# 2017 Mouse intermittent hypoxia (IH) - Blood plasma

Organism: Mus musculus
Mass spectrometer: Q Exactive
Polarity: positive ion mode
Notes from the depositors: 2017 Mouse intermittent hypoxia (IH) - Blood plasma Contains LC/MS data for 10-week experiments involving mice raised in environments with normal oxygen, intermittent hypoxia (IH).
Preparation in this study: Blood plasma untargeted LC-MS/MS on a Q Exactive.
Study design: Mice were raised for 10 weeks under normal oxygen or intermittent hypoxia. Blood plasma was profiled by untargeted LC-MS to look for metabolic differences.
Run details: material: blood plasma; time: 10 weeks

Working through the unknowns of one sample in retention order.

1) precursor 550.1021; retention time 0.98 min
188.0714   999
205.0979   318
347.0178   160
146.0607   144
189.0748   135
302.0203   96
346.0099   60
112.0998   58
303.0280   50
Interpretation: Ranked ion formulas (unconfirmed): C16H28N3O14S2+ 0.15.

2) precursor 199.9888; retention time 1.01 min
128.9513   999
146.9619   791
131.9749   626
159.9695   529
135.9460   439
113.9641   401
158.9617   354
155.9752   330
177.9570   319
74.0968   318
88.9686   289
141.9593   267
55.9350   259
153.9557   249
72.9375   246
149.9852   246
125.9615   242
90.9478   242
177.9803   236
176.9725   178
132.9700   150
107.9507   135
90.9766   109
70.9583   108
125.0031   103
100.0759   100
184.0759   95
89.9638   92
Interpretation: Likely inorganic or metal-containing ion. Estimated probability 0.80.

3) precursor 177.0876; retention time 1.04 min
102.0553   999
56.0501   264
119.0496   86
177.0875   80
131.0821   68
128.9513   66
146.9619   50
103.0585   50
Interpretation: Likely formula C6H12N2O4 ([M+H]+, ion C6H13N2O4+). A better scan would help confirm this. Estimated probability 0.91.
Possible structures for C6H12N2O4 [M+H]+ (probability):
  Ethylenediaminediacetic acid, O=C(O)CNCCNCC(=O)O (41%)
  2-amino-3-(carboxymethylamino)butanoic acid, CC(NCC(=O)O)C(N)C(=O)O (23%)
  2-amino-4-(2-aminoacetyl)oxybutanoic acid, NCC(=O)OCCC(N)C(=O)O (5%)
  other (31%)
Fragment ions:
  56.0501: C3H6N+
  102.0553: C4H8NO2+ (loss of C2H5NO2)
  131.0821: C5H11N2O2+ (loss of CH2O2)
  177.0875: C6H13N2O4+ (precursor)

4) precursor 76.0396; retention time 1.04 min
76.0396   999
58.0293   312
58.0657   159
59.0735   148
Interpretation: Ion formula probably C2H6NO2+. Estimated probability 0.83.
Possible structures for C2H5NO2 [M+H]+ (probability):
  Glycine, NCC(=O)O (13%)
  2-hydroxyacetamide, NC(=O)CO (10%)
  2-aminooxiran-2-ol, NC1(O)CO1 (5%)
  3-aminooxiran-2-ol, NC1OC1O (4%)
  Acetohydroxamic acid, CC(=O)NO (4%)
  other (64%)
Fragment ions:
  58.0293: C2H4NO+ (loss of H2O)
  76.0396: C2H6NO2+ (precursor)

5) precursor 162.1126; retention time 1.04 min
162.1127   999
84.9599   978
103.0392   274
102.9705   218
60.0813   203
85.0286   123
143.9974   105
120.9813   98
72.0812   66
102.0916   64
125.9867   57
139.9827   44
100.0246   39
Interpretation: The ion is C7H16NO3+.

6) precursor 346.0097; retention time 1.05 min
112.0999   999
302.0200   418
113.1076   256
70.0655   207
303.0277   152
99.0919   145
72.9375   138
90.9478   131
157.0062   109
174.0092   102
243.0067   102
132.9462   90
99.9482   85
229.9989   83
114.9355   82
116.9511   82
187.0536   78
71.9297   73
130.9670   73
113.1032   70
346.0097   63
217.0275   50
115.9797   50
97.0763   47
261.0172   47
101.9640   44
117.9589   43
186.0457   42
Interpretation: Probably not a sample metabolite as such: iron adduct ion, FeC10H14N2O8+. Estimated probability 0.61.

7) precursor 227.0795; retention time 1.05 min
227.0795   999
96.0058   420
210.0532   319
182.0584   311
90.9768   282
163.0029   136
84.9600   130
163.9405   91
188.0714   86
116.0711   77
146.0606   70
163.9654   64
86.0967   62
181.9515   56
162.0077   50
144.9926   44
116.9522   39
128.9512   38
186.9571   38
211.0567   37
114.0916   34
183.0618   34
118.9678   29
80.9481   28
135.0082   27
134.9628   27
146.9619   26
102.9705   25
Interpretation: Tentatively Tryptophan, NC(Cc1c[nH]c2ccccc12)C(=O)O (C11H12N2O2, [M+Na]+). Class: Indoles and derivatives. Estimated probability 0.64.
Possible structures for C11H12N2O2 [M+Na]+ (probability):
  Tryptophan, NC(Cc1c[nH]c2ccccc12)C(=O)O (64%)
  other (36%)
Fragment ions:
  96.0058: C2H3NNaO2+
  116.0711: C5H10NO2+
  146.0606: C9H8NO+ (loss of C2H4NNaO)
  182.0584: C10H9NNaO+ (loss of CH3NO)
  188.0714: C11H10NO2+ (loss of H2NNa)
  210.0532: C11H9NNaO2+ (loss of NH3)
  227.0795: C11H12N2NaO2+ (precursor)

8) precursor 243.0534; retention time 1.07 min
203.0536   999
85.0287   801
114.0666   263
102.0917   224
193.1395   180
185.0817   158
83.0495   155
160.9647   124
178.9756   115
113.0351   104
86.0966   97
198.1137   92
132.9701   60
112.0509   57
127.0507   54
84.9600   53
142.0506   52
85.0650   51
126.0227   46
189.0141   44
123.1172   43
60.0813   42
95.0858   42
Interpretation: The ion is C11H12KN2O2+. Another ion of the same compound would help confirm this.

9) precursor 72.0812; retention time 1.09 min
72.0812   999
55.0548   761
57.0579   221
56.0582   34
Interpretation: The ion is C4H10N+. Estimated probability 1.00.
Fragment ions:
  55.0548: C4H7+ (loss of NH3)
  72.0812: C4H10N+ (precursor)

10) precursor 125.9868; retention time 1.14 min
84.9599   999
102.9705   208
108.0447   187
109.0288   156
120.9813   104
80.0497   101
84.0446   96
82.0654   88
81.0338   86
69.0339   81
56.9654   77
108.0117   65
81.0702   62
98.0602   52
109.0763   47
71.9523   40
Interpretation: Probably not a sample metabolite as such: calcium adduct ion, CaC3H4NO2+. Estimated probability 0.65.

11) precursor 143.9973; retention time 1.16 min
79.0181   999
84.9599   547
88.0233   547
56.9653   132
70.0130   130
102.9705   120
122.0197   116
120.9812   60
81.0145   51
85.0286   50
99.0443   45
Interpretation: Low-mass fragments fit 79.0181 C5H3O+.

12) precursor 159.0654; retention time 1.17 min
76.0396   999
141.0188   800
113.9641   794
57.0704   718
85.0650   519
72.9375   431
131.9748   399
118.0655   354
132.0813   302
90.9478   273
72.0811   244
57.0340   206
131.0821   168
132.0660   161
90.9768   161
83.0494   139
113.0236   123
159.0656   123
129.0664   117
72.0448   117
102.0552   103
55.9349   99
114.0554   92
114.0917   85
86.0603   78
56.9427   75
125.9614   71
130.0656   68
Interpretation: Ion formula probably C7H11O4+. A better scan would help confirm this. Some main peaks are unassigned, so the spectrum may be mixed.

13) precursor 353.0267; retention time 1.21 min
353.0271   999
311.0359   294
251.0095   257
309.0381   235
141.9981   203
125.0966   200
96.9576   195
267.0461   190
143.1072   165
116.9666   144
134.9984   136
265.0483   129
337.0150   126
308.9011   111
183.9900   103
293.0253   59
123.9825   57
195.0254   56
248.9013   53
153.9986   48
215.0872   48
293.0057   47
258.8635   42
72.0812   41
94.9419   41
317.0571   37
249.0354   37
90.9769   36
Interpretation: Losses from the precursor: CO2 to 309.0381, C2H4O2 to 293.0057. Low-mass fragments fit 143.1072 C8H15O2+, 125.0966 C8H13O+, 72.0812 C4H10N+.

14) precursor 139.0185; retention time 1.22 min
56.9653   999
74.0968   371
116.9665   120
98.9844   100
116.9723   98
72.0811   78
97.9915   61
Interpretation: Probably not a sample metabolite as such: calcium adduct ion, CaC4H7N2O+. Estimated probability 0.55.

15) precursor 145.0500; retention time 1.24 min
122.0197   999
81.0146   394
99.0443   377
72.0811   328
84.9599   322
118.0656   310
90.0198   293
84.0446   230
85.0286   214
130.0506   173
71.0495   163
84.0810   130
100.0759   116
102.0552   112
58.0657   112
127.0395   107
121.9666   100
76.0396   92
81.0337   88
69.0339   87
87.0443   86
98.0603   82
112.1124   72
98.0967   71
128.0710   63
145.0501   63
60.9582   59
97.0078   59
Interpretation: Losses from the precursor: H2O to 127.0395, CH2O2 to 99.0443, C2H4O2 to 85.0286, C2H2O3 to 71.0495. Low-mass fragments fit 127.0395 C6H7O3+, 87.0443 C4H7O2+, 85.0286 C4H5O2+, 84.0446 C4H6NO+, 76.0396 C2H6NO2+, 71.0495 C4H7O+, 69.0339 C4H5O+.

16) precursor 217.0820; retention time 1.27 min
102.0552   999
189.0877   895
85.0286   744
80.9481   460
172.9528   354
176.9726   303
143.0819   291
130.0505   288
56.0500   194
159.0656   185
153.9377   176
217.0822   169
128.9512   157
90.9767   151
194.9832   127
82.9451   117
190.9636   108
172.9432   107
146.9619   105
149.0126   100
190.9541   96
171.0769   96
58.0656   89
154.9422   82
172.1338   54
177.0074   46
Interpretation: Likely formula C8H12N2O5 ([M+H]+, ion C8H13N2O5+). Estimated probability 0.79.
Possible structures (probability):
  2-[4-(carboxymethyl)-3-oxopiperazin-1-yl]acetic acid, O=C(O)CN1CCN(CC(=O)O)C(=O)C1 as [M+H]+ (18%)
  Ethylenediaminetriacetic acid, O=C(O)CNCCN(CC(=O)O)CC(=O)O as [M+H-H2O]+ (7%)
  other (75%)
Fragment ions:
  56.0500: C3H6N+
  58.0656: C3H8N+
  85.0286: C4H5O2+
  102.0552: C4H8NO2+
  130.0505: C5H8NO3+ (loss of C3H5NO2)
  143.0819: C6H11N2O2+ (loss of C2H2O3)
  159.0656: C7H11O4+ (loss of CH2N2O)
  171.0769: C7H11N2O3+ (loss of CH2O2)
  189.0877: C7H13N2O4+ (loss of CO)
  217.0822: C8H13N2O5+ (precursor)

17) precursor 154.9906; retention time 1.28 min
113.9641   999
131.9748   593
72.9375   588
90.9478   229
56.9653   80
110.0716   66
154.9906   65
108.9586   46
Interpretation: Likely inorganic or metal-containing ion. Estimated probability 0.80.

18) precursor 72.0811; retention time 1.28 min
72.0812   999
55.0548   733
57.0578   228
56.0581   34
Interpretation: The ion is C4H10N+. Estimated probability 1.00.
Fragment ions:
  55.0548: C4H7+ (loss of NH3)
  72.0812: C4H10N+ (precursor)

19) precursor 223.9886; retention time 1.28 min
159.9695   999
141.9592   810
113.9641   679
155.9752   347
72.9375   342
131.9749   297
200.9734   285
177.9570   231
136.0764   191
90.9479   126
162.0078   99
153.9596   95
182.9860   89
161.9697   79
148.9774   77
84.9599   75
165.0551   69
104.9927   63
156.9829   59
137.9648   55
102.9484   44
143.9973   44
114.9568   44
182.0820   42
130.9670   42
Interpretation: Likely inorganic or metal-containing ion. Estimated probability 0.80.
